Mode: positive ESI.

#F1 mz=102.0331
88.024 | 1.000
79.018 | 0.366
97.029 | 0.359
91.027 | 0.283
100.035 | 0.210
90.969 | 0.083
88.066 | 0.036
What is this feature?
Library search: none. Formula: undetermined. Observed at 267 s.

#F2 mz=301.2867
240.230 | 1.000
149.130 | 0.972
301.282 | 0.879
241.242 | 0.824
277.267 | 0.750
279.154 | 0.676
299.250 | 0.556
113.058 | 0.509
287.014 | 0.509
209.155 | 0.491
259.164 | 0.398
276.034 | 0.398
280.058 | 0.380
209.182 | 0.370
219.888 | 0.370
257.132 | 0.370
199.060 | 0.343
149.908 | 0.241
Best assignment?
Composition C17H37N2O2+; not identified further. A better scan would help confirm this. Some main peaks are unassigned, so the spectrum may be mixed. Observed at 306 s.

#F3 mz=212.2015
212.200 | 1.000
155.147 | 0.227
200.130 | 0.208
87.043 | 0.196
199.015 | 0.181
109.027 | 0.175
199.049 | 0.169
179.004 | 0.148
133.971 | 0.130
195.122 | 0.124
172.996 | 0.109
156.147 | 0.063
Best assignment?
Ion formula probably C13H26NO+. Another ion of the same compound would help confirm this. Some main peaks are unassigned, so the spectrum may be mixed. Observed at 296 s.

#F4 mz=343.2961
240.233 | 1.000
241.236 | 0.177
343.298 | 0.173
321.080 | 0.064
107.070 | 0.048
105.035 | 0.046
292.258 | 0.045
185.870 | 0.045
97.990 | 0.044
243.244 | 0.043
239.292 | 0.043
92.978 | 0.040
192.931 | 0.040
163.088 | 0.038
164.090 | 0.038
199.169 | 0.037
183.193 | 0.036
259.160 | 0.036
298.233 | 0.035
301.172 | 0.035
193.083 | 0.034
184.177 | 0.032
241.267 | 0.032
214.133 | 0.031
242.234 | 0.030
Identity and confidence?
Ion formula probably C19H39N2O3+. Observed at 316 s.
Peak formulas, by exact mass: m/z 343.298 C19H39N2O3+ (precursor) | m/z 243.244 C14H31N2O+ | m/z 240.233 C15H30NO+ | m/z 107.070 C4H11O3+

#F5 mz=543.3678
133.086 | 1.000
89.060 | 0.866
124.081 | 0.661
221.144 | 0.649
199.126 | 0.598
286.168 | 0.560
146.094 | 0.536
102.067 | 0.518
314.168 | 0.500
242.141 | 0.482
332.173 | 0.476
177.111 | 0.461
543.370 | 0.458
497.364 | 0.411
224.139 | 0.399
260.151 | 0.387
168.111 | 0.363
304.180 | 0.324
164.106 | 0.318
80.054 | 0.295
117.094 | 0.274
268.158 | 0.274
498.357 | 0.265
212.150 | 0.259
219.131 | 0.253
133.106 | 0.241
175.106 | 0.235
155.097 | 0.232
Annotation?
Ion formula probably C33H51O6+. The call may need more than this one scan. Some main peaks are unassigned, so the spectrum may be mixed. Observed at 296 s.

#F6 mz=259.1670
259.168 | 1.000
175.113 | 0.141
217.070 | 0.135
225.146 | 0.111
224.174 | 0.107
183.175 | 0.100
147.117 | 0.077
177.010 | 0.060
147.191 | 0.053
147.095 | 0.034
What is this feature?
Composition C15H24NaO2+; not identified further. Another ion of the same compound would help confirm this. Observed at 316 s.

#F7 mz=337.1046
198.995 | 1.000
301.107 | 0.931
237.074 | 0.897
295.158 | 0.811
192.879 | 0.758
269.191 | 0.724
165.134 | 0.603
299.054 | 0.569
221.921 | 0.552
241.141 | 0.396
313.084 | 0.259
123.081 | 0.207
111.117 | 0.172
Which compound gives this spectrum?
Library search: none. Formula: undetermined. By mass alone: 123.081 C8H11O+, 111.117 C8H15+. Observed at 277 s.

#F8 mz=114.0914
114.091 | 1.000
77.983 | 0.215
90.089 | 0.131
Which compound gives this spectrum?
Composition C6H12NO+; not identified further. A better scan would help confirm this. Observed at 292 s.

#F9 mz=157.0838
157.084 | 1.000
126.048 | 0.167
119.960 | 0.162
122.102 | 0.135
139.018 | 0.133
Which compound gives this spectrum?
Ion formula probably C6H14NaO3+. Another ion of the same compound would help confirm this. Observed at 299 s.

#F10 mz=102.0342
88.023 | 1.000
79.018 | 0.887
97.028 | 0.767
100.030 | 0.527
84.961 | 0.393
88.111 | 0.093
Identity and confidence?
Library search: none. Formula: undetermined. Observed at 305 s.

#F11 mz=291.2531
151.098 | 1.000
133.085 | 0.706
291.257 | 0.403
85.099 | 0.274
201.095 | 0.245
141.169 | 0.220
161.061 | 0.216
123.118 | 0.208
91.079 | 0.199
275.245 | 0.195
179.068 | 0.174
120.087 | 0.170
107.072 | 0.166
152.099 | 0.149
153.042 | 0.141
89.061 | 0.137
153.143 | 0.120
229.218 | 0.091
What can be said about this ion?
C16H35O4+; most likely C16H34O4 as [M+H]+. No structure assigned. Some main peaks are unassigned, so the spectrum may be mixed. Observed at 319 s.

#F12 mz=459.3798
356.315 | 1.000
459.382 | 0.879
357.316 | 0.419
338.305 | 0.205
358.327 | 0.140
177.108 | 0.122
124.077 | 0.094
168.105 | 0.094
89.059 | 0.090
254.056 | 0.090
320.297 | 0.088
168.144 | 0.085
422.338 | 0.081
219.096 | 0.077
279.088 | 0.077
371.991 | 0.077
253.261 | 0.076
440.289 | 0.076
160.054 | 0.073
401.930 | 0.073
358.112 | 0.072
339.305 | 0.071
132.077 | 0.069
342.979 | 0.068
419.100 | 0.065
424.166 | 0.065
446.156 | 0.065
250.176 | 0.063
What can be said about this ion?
Ion formula probably C25H51N2O5+. A better scan would help confirm this. Observed at 274 s.
Peak formulas, by exact mass: m/z 459.382 C25H51N2O5+ (precursor) | m/z 356.315 C21H42NO3+ | m/z 338.305 C21H40NO2+ | m/z 219.096 C8H15N2O5+ | m/z 124.077 C7H10NO+

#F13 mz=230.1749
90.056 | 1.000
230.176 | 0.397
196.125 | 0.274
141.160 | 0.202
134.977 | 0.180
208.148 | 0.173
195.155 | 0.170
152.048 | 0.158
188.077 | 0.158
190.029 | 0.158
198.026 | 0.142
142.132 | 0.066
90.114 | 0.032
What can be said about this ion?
Ion formula probably C12H24NO3+. Observed at 265 s.

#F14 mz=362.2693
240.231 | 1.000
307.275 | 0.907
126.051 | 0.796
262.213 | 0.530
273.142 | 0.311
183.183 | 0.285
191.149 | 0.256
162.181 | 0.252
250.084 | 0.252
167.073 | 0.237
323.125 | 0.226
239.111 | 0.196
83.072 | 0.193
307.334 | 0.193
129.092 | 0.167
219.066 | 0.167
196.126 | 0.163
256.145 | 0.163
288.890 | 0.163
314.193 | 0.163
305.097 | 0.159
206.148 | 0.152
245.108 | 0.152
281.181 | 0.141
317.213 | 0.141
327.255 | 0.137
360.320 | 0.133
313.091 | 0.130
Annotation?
Ion formula probably C22H36NO3+. Some main peaks are unassigned, so the spectrum may be mixed. Observed at 291 s.

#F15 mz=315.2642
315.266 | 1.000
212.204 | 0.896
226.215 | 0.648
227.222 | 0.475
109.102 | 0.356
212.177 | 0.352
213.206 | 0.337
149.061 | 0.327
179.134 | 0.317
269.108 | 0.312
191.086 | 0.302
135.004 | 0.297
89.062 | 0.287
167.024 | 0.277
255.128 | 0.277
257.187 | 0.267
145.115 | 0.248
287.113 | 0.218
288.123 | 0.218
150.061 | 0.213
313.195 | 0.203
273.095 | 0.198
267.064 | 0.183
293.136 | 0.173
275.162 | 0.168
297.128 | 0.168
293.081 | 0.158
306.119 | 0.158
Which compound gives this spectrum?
Composition C17H35N2O3+; not identified further. A better scan would help confirm this. Some main peaks are unassigned, so the spectrum may be mixed. Observed at 263 s.

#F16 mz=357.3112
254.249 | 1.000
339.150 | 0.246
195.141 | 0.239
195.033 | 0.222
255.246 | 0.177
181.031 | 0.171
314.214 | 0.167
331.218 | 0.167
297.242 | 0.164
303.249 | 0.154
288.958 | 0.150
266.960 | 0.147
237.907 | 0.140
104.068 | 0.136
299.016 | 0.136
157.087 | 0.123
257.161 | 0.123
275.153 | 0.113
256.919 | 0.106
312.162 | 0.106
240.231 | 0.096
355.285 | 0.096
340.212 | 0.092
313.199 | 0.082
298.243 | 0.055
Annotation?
Ion formula probably C20H41N2O3+. Some main peaks are unassigned, so the spectrum may be mixed. Observed at 303 s.

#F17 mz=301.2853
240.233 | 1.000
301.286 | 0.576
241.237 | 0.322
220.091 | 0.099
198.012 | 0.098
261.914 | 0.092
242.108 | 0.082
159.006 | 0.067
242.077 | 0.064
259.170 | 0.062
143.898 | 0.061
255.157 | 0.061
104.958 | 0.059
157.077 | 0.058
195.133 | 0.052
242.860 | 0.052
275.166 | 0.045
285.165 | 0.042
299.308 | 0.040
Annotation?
Likely lauramidopropyl dimethylamine oxide, CCCCCCCCCCCC(=O)NCCC[N+](C)(C)[O-] or a close isomer (C17H36N2O2, [M+H]+). A better scan would help confirm this. Observed at 305 s.
Peak formulas, by exact mass: m/z 301.286 C17H37N2O2+ (precursor) | m/z 240.233 C15H30NO+ loss of C2H7NO
Structure candidates for C17H36N2O2 [M+H]+, most likely first: lauramidopropyl dimethylamine oxide, CCCCCCCCCCCC(=O)NCCC[N+](C)(C)[O-] 0.71 | none of these 0.29

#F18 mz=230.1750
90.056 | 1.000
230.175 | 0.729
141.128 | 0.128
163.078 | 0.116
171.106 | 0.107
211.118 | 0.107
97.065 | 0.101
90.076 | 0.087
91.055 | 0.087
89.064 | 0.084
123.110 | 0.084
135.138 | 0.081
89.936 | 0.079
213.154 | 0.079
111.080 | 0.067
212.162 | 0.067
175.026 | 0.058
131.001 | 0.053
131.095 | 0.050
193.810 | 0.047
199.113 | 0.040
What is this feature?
C12H24NO3+; most likely C12H23NO3 as [M+H]+. No structure assigned. Observed at 264 s.
Peak formulas, by exact mass: m/z 230.175 C12H24NO3+ (precursor) | m/z 212.162 C12H22NO2+ loss of H2O | m/z 141.128 C9H17O+ loss of C3H7NO2 | m/z 111.080 C7H11O+ | m/z 97.065 C6H9O+ | m/z 91.055 C7H7+ | m/z 90.056 C3H8NO2+

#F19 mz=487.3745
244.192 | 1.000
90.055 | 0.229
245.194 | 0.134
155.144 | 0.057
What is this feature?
Possibly a dimer of the ion at 244.192. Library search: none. Formula: undetermined. By mass alone: 155.144 C10H19O+, 90.055 C3H8NO2+. Observed at 312 s.

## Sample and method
Study organism: Homo sapiens
MS platform: maXis
Material: personal beauty product
Method: UPLC-Q-TOF maXis positive mode
Data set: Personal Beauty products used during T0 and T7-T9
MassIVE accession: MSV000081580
